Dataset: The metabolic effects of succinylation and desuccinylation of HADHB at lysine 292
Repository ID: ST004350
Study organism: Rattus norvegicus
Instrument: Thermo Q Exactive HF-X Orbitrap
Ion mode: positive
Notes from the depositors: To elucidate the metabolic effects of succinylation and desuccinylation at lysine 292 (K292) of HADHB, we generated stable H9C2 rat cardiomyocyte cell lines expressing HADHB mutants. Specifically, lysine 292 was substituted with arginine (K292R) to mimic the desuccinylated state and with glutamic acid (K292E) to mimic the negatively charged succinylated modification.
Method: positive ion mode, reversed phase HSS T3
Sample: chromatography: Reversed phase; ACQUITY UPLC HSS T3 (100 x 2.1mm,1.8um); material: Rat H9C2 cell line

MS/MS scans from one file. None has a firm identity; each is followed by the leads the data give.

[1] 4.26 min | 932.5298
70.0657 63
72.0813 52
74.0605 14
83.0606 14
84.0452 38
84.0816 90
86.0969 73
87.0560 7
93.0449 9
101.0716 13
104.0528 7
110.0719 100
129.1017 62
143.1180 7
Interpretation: Low-mass fragments fit 143.1180 C7H15N2O+, 101.0716 C4H9N2O+, 93.0449 C5H5N2+, 87.0560 C3H7N2O+, 86.0969 C5H12N+, 84.0816 C5H10N+, 84.0452 C4H6NO+, 83.0606 C4H7N2+, 74.0605 C3H8NO+, 72.0813 C4H10N+, 70.0657 C4H8N+. Possible markers: 86.0969 (leucine or isoleucine immonium), 84.0816 (lysine or pipecolate immonium), 84.0452 (glutamate or glutamine fragment). No formula scored well. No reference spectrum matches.

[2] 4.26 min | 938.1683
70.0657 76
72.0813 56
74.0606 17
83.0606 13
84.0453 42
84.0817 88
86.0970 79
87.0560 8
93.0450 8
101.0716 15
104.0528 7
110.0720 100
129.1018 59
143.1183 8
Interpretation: Low-mass fragments fit 143.1183 C7H15N2O+, 101.0716 C4H9N2O+, 93.0450 C5H5N2+, 87.0560 C3H7N2O+, 86.0970 C5H12N+, 83.0606 C4H7N2+, 74.0606 C3H8NO+, 72.0813 C4H10N+, 70.0657 C4H8N+. Possible markers: 86.0970 (leucine or isoleucine immonium), 70.0657 (proline immonium). No formula scored well. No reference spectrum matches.

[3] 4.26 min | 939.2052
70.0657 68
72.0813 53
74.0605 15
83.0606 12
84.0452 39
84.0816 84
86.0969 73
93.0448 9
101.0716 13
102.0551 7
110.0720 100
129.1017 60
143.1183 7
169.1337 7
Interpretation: Low-mass fragments fit 169.1337 C9H17N2O+, 143.1183 C7H15N2O+, 102.0551 C4H8NO2+, 101.0716 C4H9N2O+, 93.0448 C5H5N2+, 86.0969 C5H12N+, 84.0816 C5H10N+, 84.0452 C4H6NO+, 83.0606 C4H7N2+, 74.0605 C3H8NO+, 72.0813 C4H10N+, 70.0657 C4H8N+. Possible markers: 86.0969 (leucine or isoleucine immonium), 84.0816 (lysine or pipecolate immonium), 84.0452 (glutamate or glutamine fragment). No formula scored well. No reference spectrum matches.

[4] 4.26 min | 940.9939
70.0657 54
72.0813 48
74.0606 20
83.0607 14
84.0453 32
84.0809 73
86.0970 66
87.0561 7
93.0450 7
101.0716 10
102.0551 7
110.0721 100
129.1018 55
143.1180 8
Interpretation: Low-mass fragments fit 143.1180 C7H15N2O+, 102.0551 C4H8NO2+, 101.0716 C4H9N2O+, 93.0450 C5H5N2+, 87.0561 C3H7N2O+, 86.0970 C5H12N+, 84.0809 C5H10N+, 83.0607 C4H7N2+, 74.0606 C3H8NO+, 72.0813 C4H10N+, 70.0657 C4H8N+. Possible markers: 86.0970 (leucine or isoleucine immonium), 84.0809 (lysine or pipecolate immonium), 70.0657 (proline immonium). No formula scored well. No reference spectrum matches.

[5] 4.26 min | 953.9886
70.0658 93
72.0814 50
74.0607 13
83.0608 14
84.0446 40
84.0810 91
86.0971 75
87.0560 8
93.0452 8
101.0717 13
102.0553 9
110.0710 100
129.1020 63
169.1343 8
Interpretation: Low-mass fragments fit 169.1343 C9H17N2O+, 110.0710 C5H8N3+, 102.0553 C4H8NO2+, 101.0717 C4H9N2O+, 93.0452 C5H5N2+, 87.0560 C3H7N2O+, 86.0971 C5H12N+, 84.0810 C5H10N+, 84.0446 C4H6NO+, 83.0608 C4H7N2+, 74.0607 C3H8NO+, 72.0814 C4H10N+, 70.0658 C4H8N+. Possible markers: 110.0710 (histidine immonium), 86.0971 (leucine or isoleucine immonium), 84.0810 (lysine or pipecolate immonium). No formula scored well. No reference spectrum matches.

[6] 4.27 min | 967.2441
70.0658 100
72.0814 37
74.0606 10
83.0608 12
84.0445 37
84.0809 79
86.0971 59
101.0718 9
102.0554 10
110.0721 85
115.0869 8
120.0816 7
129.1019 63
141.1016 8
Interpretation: Low-mass fragments fit 115.0869 C5H11N2O+, 102.0554 C4H8NO2+, 101.0718 C4H9N2O+, 86.0971 C5H12N+, 84.0809 C5H10N+, 84.0445 C4H6NO+, 83.0608 C4H7N2+, 74.0606 C3H8NO+, 72.0814 C4H10N+, 70.0658 C4H8N+. Possible markers: 86.0971 (leucine or isoleucine immonium), 84.0809 (lysine or pipecolate immonium), 84.0445 (glutamate or glutamine fragment). No formula scored well. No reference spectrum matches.

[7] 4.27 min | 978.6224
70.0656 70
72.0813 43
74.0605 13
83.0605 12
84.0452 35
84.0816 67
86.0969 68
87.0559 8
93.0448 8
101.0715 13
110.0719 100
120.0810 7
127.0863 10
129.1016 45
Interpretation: Low-mass fragments fit 101.0715 C4H9N2O+, 93.0448 C5H5N2+, 87.0559 C3H7N2O+, 86.0969 C5H12N+, 84.0816 C5H10N+, 84.0452 C4H6NO+, 83.0605 C4H7N2+, 74.0605 C3H8NO+, 72.0813 C4H10N+, 70.0656 C4H8N+. Possible markers: 86.0969 (leucine or isoleucine immonium), 84.0816 (lysine or pipecolate immonium), 84.0452 (glutamate or glutamine fragment). No formula scored well. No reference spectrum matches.

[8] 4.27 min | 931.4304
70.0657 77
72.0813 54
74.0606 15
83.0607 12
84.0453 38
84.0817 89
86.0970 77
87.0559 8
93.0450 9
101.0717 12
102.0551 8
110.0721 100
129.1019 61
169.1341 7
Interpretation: Low-mass fragments fit 169.1341 C9H17N2O+, 102.0551 C4H8NO2+, 101.0717 C4H9N2O+, 93.0450 C5H5N2+, 87.0559 C3H7N2O+, 86.0970 C5H12N+, 83.0607 C4H7N2+, 74.0606 C3H8NO+, 72.0813 C4H10N+, 70.0657 C4H8N+. Possible markers: 86.0970 (leucine or isoleucine immonium), 70.0657 (proline immonium). No formula scored well. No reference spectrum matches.

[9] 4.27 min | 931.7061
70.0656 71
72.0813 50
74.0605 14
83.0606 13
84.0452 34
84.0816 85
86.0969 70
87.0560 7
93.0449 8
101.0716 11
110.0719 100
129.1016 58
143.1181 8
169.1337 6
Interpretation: Low-mass fragments fit 169.1337 C9H17N2O+, 143.1181 C7H15N2O+, 101.0716 C4H9N2O+, 93.0449 C5H5N2+, 87.0560 C3H7N2O+, 86.0969 C5H12N+, 84.0816 C5H10N+, 84.0452 C4H6NO+, 83.0606 C4H7N2+, 74.0605 C3H8NO+, 72.0813 C4H10N+, 70.0656 C4H8N+. Possible markers: 86.0969 (leucine or isoleucine immonium), 84.0816 (lysine or pipecolate immonium), 84.0452 (glutamate or glutamine fragment). No formula scored well. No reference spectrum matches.

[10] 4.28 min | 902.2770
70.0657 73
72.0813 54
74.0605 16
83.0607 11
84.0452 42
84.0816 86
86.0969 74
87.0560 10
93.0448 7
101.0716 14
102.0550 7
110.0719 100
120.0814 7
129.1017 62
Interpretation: Low-mass fragments fit 102.0550 C4H8NO2+, 101.0716 C4H9N2O+, 93.0448 C5H5N2+, 87.0560 C3H7N2O+, 86.0969 C5H12N+, 84.0816 C5H10N+, 84.0452 C4H6NO+, 83.0607 C4H7N2+, 74.0605 C3H8NO+, 72.0813 C4H10N+, 70.0657 C4H8N+. Possible markers: 86.0969 (leucine or isoleucine immonium), 84.0816 (lysine or pipecolate immonium), 84.0452 (glutamate or glutamine fragment). No formula scored well. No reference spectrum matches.

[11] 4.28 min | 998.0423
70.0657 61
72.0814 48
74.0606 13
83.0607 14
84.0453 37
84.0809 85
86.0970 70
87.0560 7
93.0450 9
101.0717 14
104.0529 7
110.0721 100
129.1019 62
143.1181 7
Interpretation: Low-mass fragments fit 143.1181 C7H15N2O+, 101.0717 C4H9N2O+, 93.0450 C5H5N2+, 87.0560 C3H7N2O+, 86.0970 C5H12N+, 84.0809 C5H10N+, 83.0607 C4H7N2+, 74.0606 C3H8NO+, 72.0814 C4H10N+, 70.0657 C4H8N+. Possible markers: 86.0970 (leucine or isoleucine immonium), 84.0809 (lysine or pipecolate immonium), 70.0657 (proline immonium). No formula scored well. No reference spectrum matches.

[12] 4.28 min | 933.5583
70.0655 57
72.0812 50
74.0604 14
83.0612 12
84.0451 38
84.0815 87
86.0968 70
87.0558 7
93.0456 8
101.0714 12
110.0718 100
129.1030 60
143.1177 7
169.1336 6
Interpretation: Low-mass fragments fit 101.0714 C4H9N2O+, 87.0558 C3H7N2O+, 86.0968 C5H12N+, 84.0815 C5H10N+, 84.0451 C4H6NO+, 83.0612 C4H7N2+, 74.0604 C3H8NO+, 72.0812 C4H10N+, 70.0655 C4H8N+. Possible markers: 86.0968 (leucine or isoleucine immonium), 84.0815 (lysine or pipecolate immonium), 84.0451 (glutamate or glutamine fragment). No formula scored well. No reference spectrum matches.

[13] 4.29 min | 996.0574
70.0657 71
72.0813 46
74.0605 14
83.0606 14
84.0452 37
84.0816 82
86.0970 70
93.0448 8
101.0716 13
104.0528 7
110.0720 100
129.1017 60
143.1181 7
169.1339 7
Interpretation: Low-mass fragments fit 169.1339 C9H17N2O+, 143.1181 C7H15N2O+, 101.0716 C4H9N2O+, 93.0448 C5H5N2+, 86.0970 C5H12N+, 84.0452 C4H6NO+, 83.0606 C4H7N2+, 74.0605 C3H8NO+, 72.0813 C4H10N+, 70.0657 C4H8N+. Possible markers: 86.0970 (leucine or isoleucine immonium), 84.0452 (glutamate or glutamine fragment), 70.0657 (proline immonium). No formula scored well. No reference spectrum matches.

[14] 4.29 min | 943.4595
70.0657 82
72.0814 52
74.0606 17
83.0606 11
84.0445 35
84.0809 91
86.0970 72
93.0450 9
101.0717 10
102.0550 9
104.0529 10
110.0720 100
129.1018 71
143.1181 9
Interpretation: Low-mass fragments fit 143.1181 C7H15N2O+, 102.0550 C4H8NO2+, 101.0717 C4H9N2O+, 93.0450 C5H5N2+, 86.0970 C5H12N+, 84.0809 C5H10N+, 84.0445 C4H6NO+, 83.0606 C4H7N2+, 74.0606 C3H8NO+, 72.0814 C4H10N+, 70.0657 C4H8N+. Possible markers: 86.0970 (leucine or isoleucine immonium), 84.0809 (lysine or pipecolate immonium), 84.0445 (glutamate or glutamine fragment). No formula scored well. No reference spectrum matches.

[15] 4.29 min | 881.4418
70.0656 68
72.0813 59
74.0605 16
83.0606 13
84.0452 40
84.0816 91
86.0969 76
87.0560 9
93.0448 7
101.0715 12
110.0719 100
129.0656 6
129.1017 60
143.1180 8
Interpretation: Low-mass fragments fit 143.1180 C7H15N2O+, 129.0656 C5H9N2O2+, 101.0715 C4H9N2O+, 93.0448 C5H5N2+, 87.0560 C3H7N2O+, 86.0969 C5H12N+, 84.0816 C5H10N+, 84.0452 C4H6NO+, 83.0606 C4H7N2+, 74.0605 C3H8NO+, 72.0813 C4H10N+, 70.0656 C4H8N+. Possible markers: 86.0969 (leucine or isoleucine immonium), 84.0816 (lysine or pipecolate immonium), 84.0452 (glutamate or glutamine fragment). No formula scored well. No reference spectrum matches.
